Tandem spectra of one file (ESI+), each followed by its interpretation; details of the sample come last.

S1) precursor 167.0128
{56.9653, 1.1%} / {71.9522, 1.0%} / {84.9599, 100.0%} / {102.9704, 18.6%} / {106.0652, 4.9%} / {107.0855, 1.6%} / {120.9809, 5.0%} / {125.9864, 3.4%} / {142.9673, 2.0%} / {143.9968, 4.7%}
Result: Reads as inorganic or metal-containing ion. (p = 0.80). Elutes at 3.5 min.

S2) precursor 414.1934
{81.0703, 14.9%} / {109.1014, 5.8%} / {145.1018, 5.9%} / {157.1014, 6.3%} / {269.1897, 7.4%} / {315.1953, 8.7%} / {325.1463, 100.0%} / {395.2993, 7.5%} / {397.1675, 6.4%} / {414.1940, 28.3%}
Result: Ion formula probably C20H32NO6S+. A better scan would help confirm this. (p = 0.61). Elutes at 3.5 min.
Annotated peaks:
  m/z 81.0703 C6H9+
  m/z 109.1014 C8H13+
  m/z 145.1018 C11H13+
  m/z 157.1014 C12H13+
  m/z 269.1897 C19H25O+ loss of CH7NO5S
  m/z 315.1953 C20H27O3+ loss of H5NO3S
  m/z 325.1463 C17H25O4S+ loss of C3H7NO2
  m/z 397.1675 C20H29O6S+ loss of NH3
  m/z 414.1940 C20H32NO6S+ precursor

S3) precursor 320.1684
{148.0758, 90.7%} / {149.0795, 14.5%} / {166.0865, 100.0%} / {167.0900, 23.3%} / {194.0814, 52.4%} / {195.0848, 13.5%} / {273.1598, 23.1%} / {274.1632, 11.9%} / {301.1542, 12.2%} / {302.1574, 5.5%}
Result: C17H23N2O4+; most likely C17H22N2O4 as [M+H]+. No structure assigned. The selected precursor is its M+1 isotope peak. (p = 0.74). Elutes at 3.5 min.

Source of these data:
Organism or sample type: Rattus norvegicus
Mass spectrometer: Q Exactive
Preparation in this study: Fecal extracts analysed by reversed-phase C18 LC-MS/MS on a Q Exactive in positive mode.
Run details: setting: normal light-dark cycle; material: feces; treatment: control diet
Title: ONR Primary - Rat - fecal
